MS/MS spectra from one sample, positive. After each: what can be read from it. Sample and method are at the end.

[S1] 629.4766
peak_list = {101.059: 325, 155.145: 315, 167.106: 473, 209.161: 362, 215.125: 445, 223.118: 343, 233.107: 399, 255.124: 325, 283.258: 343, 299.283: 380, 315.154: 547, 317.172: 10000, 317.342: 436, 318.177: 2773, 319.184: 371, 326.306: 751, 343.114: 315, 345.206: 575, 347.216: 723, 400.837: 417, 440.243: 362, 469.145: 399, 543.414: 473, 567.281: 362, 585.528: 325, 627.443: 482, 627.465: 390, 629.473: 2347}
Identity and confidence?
Ion formula probably C37H66NaO6+. This ion alone may not settle the call. tR 565 s.

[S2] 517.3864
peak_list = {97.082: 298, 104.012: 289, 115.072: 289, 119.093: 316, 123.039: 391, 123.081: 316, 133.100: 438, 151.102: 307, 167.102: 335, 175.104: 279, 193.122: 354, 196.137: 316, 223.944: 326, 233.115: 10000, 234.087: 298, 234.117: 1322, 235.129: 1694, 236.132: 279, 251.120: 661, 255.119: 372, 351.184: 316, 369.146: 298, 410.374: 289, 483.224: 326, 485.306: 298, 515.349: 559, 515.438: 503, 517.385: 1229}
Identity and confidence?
Likely formula C30H54O5 ([M+Na]+, ion C30H54NaO5+). This ion alone may not settle the call. tR 524 s.

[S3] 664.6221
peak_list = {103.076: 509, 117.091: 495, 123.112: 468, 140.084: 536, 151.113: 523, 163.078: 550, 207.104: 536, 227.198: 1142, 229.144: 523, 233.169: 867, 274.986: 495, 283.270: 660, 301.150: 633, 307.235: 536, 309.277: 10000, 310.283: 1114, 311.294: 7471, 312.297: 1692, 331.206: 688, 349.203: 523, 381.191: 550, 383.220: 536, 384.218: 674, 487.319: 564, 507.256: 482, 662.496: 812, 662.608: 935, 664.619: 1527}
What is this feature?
By mass alone: 151.113 C10H15O+, 103.076 C5H11O2+. Formula: undetermined. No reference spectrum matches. tR 568 s.

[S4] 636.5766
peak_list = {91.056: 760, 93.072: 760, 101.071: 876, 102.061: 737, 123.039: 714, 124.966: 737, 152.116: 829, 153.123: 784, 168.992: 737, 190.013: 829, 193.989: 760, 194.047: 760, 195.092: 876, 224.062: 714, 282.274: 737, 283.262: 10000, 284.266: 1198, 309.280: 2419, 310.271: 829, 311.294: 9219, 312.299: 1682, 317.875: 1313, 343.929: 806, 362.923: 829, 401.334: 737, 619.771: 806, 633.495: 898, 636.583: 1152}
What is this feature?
Likely formula C36H74O7 ([M+NH4]+, ion C36H78NO7+). Class: Organooxygen compounds. This scan alone may not settle the call. tR 595 s.
Ranked candidates for C36H74O7 [M+NH4]+: CCCCCCCCCCCCCCCCCCOCC(C)OCC(C)OCC(C)OCC(C)OCC(C)OCC(C)O (in silico) 15% | other 85%

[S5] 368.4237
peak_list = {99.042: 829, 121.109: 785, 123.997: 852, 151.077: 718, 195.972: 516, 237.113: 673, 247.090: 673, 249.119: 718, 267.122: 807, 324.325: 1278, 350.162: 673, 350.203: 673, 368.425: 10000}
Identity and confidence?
Ion formula probably C25H54N+. This scan alone may not settle the call. tR 576 s.

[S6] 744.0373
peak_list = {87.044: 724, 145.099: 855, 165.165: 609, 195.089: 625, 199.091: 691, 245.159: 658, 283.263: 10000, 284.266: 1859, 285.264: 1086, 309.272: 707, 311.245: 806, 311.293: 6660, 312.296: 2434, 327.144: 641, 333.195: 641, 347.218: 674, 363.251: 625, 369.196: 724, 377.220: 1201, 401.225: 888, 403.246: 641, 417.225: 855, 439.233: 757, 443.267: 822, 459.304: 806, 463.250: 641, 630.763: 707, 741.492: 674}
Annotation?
By mass alone: 165.165 C12H21+, 87.044 C4H7O2+. Formula: undetermined. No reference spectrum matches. tR 579 s.

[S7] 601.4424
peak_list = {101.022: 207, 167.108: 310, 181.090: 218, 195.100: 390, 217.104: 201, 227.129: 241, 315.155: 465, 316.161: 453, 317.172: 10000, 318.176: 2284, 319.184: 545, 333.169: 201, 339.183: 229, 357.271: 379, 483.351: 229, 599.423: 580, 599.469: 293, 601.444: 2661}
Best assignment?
Ion formula probably C37H61O6+. This scan alone may not settle the call. tR 539 s.

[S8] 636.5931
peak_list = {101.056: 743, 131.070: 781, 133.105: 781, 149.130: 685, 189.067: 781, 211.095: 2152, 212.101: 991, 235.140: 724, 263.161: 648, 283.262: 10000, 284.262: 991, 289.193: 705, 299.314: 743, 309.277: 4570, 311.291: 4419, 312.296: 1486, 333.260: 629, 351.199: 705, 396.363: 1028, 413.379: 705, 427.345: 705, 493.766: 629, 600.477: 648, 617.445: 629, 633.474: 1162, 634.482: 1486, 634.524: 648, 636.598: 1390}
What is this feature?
Ion formula probably C40H78NO4+. tR 528 s.

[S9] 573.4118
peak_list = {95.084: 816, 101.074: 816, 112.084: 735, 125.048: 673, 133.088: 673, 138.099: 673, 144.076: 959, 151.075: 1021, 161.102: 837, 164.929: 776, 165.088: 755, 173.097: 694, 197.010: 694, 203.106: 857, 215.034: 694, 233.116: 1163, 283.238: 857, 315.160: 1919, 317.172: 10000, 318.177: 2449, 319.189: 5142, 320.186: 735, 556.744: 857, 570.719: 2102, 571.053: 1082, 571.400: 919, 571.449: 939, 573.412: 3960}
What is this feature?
Likely formula C33H58O6 ([M+Na]+, ion C33H58NaO6+). This scan alone may not settle the call. tR 521 s.

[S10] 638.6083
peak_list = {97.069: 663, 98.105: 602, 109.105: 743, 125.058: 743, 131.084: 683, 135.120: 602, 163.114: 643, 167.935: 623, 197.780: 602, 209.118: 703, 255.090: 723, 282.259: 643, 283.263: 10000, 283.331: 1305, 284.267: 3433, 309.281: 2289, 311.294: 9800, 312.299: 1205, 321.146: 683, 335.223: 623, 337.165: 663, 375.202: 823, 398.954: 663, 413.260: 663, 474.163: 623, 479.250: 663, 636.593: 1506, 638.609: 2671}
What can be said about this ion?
Ion formula probably C40H80NO4+. tR 588 s.

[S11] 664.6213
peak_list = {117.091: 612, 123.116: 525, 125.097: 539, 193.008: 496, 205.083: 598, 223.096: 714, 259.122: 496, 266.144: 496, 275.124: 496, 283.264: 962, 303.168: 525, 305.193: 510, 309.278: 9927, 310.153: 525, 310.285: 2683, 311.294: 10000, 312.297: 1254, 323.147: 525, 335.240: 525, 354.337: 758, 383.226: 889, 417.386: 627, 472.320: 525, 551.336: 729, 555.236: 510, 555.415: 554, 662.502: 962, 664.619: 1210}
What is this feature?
Ion formula probably C42H82NO4+. This scan alone may not settle the call. tR 582 s.
Ranked candidates for C42H82NO4 [M]+: CCCCCCCCC=CCCCCCCCC(=O)OCC[N+](C)(C)CCOC(=O)CCCCCCCCCCCCCCCCC (in silico) 10% | other 90%

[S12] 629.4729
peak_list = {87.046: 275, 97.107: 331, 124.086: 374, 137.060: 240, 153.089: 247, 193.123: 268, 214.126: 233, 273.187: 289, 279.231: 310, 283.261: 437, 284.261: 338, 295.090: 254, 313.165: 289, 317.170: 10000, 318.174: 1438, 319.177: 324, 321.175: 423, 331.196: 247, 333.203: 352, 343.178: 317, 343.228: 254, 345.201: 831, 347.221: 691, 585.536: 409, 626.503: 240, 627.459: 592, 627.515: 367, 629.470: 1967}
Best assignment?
Ion formula probably C37H66NaO6+. This ion alone may not settle the call. tR 564 s.

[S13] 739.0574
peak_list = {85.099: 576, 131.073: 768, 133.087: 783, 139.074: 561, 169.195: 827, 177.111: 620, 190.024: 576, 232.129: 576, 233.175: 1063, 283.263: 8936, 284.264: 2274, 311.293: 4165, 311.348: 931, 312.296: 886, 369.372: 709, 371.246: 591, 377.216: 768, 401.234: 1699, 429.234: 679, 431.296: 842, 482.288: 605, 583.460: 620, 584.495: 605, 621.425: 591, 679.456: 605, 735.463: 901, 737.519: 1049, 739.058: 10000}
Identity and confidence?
By mass alone: 169.195 C12H25+. Formula: undetermined. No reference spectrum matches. tR 577 s.

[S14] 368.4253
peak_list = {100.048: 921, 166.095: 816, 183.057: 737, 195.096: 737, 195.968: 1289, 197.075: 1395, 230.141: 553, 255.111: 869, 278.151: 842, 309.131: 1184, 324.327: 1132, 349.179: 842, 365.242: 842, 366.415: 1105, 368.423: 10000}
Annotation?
Ion formula probably C25H54N+. This scan alone may not settle the call. tR 574 s.

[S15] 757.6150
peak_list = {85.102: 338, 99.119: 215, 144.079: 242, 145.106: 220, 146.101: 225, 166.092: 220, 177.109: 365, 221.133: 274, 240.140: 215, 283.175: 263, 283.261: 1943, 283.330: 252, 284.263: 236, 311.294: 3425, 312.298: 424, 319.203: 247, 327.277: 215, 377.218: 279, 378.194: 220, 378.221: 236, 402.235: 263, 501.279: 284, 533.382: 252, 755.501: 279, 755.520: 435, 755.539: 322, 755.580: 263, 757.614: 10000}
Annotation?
Ion formula probably C42H86NaO9+. This ion alone may not settle the call. tR 533 s.

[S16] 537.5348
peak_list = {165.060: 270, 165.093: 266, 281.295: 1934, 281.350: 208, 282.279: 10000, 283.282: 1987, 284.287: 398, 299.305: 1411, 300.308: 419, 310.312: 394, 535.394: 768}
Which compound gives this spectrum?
Ion formula probably C34H69N2O2+. This scan alone may not settle the call. tR 521 s.
Ranked candidates for C34H68N2O2 [M+H]+: N-[2-(hexadecanoylamino)ethyl]hexadecanamide, CCCCCCCCCCCCCCCC(=O)NCCNC(=O)CCCCCCCCCCCCCCC 25% | 2-hexyl-N-[2-(2-hexyldecanoylamino)ethyl]decanamide, CCCCCCCCC(CCCCCC)C(=O)NCCNC(=O)C(CCCCCC)CCCCCCCC 3% | other 72%

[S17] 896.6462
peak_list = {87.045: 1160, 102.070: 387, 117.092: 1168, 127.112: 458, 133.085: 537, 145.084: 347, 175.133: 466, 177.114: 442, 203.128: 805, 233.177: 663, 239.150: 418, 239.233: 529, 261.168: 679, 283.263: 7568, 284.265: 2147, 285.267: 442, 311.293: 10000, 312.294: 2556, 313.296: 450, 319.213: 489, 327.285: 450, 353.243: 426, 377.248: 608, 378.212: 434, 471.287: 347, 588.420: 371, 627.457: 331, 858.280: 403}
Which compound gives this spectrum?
By mass alone: 117.092 C6H13O2+, 87.045 C4H7O2+. Formula: undetermined. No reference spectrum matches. tR 551 s.

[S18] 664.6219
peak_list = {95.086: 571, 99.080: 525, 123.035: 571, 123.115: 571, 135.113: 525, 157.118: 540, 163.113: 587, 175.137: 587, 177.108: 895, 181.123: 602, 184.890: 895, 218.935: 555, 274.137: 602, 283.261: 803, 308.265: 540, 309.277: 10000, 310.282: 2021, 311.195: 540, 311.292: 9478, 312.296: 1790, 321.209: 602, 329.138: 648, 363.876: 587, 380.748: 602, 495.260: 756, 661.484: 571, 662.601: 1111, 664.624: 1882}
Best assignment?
Ion formula probably C42H82NO4+. This scan alone may not settle the call. tR 594 s.

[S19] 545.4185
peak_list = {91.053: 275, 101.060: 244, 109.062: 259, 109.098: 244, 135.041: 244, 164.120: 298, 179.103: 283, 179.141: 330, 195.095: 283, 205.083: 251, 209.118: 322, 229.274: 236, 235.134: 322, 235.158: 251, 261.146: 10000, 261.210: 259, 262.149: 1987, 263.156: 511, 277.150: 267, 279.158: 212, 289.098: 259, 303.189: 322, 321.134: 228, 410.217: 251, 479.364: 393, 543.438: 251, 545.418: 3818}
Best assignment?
Ion formula probably C32H58NaO5+. tR 529 s.

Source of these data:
Species: Homo sapiens
Mass spectrometer: maXis
This injection: side: Left; treatment: immunosuppressant therapy after organ transplant; clinical group: transplant recipients, chronic illness; extract: methanol 100%; time: lab visit; method: reverse phase C18, ESI positive, maXis Impact HD; material: face skin swab
Data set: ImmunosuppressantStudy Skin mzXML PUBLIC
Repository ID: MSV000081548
